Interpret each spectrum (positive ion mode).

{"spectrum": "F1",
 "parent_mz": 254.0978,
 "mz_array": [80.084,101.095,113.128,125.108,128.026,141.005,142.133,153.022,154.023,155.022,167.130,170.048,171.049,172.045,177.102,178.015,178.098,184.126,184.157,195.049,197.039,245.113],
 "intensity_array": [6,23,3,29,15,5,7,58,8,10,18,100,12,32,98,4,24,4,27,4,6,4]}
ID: Fragments with one fitting formula: 125.108 C7H13N2+. RT 5.5 min.

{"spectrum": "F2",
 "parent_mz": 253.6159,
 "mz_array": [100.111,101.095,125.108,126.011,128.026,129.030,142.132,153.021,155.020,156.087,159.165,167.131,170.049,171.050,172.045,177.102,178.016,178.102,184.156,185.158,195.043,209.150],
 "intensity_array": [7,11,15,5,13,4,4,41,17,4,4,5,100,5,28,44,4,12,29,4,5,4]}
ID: No confident match or formula. RT 4.9 min.

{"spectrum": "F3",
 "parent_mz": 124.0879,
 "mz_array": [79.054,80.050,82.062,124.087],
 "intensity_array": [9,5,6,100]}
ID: Ion C6H10N3+, likely [M+H]+ of C6H9N3; structure open. RT 6.0 min.

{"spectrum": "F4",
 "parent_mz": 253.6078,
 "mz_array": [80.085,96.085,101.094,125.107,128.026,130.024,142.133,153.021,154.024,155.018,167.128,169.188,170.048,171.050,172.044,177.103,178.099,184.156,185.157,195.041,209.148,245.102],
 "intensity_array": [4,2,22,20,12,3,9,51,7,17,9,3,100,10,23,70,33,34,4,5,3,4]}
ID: No annotation. RT 5.0 min.

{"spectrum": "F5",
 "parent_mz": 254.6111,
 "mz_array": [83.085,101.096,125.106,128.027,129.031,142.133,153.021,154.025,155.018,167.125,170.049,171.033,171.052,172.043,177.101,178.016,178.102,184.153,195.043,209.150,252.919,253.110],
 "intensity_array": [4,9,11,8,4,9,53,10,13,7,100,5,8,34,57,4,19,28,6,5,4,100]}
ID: Unassigned. RT 5.5 min.

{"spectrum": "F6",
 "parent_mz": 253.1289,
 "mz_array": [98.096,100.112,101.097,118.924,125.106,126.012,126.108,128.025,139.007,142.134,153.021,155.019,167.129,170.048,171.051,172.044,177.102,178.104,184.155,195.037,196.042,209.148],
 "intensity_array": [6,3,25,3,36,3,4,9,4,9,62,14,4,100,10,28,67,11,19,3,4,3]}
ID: Fragments with one fitting formula: 125.106 C7H13N2+, 101.097 C6H13O+, 98.096 C6H12N+. RT 4.9 min.

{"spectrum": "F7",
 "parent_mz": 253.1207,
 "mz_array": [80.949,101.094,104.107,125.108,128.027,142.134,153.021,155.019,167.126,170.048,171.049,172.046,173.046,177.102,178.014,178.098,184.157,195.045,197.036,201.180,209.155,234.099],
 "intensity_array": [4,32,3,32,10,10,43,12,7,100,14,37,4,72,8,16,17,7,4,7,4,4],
 "assignment": ["","","","C7H13N2+","C6H7ClN+","C7H16N3+","C7H6ClN2+","","","C7H9ClN3+ (C5H9N lost)","","","","","","","","","","","",""]}
ID: Ion C12H18ClN4+, likely [M+H]+ of C12H17ClN4; structure open. RT 5.3 min.

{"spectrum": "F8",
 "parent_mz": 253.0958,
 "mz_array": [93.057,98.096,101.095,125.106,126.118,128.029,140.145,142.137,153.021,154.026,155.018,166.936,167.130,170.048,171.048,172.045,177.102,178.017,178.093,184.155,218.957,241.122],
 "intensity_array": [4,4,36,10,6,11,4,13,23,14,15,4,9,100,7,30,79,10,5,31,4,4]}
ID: Candidate ion formulas, none certain: C15H13N2O2+ (score 0.27, explains 46%). RT 5.5 min.

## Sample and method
Acquired on: maXis
Study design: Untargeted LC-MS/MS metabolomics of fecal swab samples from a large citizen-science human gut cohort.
Run type: blank
Title: AmericanGut3K dataset
Accession: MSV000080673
